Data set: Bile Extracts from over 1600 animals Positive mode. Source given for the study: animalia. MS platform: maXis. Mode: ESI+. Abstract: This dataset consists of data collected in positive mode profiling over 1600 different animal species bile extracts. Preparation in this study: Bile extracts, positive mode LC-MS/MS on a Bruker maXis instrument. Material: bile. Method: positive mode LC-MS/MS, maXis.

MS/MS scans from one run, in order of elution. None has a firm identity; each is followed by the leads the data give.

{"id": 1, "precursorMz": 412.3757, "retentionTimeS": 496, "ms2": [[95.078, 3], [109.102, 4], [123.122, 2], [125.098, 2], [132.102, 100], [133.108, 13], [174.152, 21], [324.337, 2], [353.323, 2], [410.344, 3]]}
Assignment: C25H50NO3+; most likely C25H49NO3 as [M+H]+. No structure assigned.
Fragment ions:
- 109.102 = C8H13+
- 132.102 = C6H14NO2+

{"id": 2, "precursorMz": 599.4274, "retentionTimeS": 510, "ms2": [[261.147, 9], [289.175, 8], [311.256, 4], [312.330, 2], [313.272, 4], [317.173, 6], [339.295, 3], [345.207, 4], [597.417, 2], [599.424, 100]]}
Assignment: No annotation.

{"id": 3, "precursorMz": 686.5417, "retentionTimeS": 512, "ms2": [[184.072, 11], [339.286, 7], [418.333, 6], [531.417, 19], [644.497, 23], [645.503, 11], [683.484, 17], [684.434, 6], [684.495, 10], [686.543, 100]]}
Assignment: Neutral losses: C3H6 to 644.497.

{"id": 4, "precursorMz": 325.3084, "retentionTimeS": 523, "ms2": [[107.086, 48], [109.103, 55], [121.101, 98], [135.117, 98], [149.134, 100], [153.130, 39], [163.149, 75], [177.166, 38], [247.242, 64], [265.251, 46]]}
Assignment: C21H41O2+; most likely C21H40O2 as [M+H]+. No structure assigned.
Fragment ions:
- 107.086 = C8H11+
- 121.101 = C9H13+
- 135.117 = C10H15+
- 149.134 = C11H17+
- 163.149 = C12H19+
- 247.242 = C18H31+ loss of C3H10O2
- 265.251 = C18H33O+ loss of C3H8O

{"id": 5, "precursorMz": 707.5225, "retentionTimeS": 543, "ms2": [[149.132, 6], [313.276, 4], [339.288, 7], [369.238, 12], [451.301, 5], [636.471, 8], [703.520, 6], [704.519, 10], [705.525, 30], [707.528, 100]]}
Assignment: Unassigned.

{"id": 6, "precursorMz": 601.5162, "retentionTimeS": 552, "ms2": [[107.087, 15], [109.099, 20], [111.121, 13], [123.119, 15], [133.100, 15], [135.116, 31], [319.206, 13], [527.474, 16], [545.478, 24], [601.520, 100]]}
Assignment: Tentative composition C39H69O4+. This ion alone may not settle the call.

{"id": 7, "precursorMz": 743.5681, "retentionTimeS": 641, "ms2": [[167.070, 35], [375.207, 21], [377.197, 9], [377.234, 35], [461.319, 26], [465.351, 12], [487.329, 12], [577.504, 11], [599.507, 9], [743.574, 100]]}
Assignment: Tentative formulas, best first: C41H80N2O7P+, score 0.08.

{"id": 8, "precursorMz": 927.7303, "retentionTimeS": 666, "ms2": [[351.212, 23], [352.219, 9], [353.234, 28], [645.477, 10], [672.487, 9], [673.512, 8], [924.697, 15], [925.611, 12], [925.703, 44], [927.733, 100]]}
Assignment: Not annotated.
